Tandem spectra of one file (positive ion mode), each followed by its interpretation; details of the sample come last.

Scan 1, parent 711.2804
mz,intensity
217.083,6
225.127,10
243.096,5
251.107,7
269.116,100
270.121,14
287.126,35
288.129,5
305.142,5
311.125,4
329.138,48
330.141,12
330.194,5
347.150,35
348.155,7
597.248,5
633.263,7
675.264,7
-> Tentative composition C32H48NaO16+. This ion alone may not settle the call. Retention 8.8 min.
Peak formulas, by exact mass: 217.083: C11H14NaO3+; 243.096: C13H16NaO3+; 305.142: C17H21O5+

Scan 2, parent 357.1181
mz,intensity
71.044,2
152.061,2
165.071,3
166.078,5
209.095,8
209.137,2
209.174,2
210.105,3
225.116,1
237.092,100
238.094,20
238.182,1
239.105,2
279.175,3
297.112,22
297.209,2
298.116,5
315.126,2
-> Likely metal adduct ion. Retention 10.7 min.

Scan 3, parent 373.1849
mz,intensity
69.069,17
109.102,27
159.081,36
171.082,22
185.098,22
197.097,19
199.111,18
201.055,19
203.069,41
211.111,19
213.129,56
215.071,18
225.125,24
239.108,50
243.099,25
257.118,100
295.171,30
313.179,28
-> Probably not a sample metabolite as such: calcium adduct ion, CaC17H33O6+. Retention 11.7 min.

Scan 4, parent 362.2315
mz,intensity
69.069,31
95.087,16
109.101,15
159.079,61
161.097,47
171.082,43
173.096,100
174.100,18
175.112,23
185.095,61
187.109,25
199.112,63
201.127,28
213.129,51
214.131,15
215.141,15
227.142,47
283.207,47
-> Tentative composition C21H32NO4+. Retention 14.8 min.
Peak formulas, by exact mass: 69.069: C5H9+; 95.087: C7H11+; 109.101: C8H13+; 159.079: C11H11O+; 161.097: C11H13O+; 171.082: C12H11O+; 173.096: C12H13O+; 175.112: C12H15O+; 185.095: C13H13O+; 199.112: C14H15O+; 201.127: C14H17O+; 213.129: C15H17O+; 215.141: C15H19O+; 227.142: C16H19O+; 283.207: C20H27O+

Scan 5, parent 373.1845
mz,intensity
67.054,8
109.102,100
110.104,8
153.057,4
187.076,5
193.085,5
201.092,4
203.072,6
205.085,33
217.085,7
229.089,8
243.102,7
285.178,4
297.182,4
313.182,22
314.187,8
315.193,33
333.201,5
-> Tentative composition C18H29O8+. This spectrum alone may not be enough to confirm it. Retention 16.8 min.
Peak formulas, by exact mass: 67.054: C5H7+; 109.102: C8H13+; 187.076: C12H11O2+; 193.085: C11H13O3+; 203.072: C12H11O3+; 205.085: C12H13O3+; 243.102: C15H15O3+

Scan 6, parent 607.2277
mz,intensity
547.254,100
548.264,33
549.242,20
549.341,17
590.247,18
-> Tentative composition C28H40NaO13+. This scan alone may not settle the call. Retention 19.8 min.

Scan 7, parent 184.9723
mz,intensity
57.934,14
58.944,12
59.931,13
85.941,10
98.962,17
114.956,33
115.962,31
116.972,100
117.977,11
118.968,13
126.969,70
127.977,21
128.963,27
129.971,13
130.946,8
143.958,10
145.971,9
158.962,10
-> Likely inorganic or metal-containing ion. Retention 27.3 min.

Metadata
Organism or sample type: Eremophila scoparia
MS platform: micrOTOF-Q II
Sample: setting: eremean; material: leaf extract; phylogenetic clade: h14
Project: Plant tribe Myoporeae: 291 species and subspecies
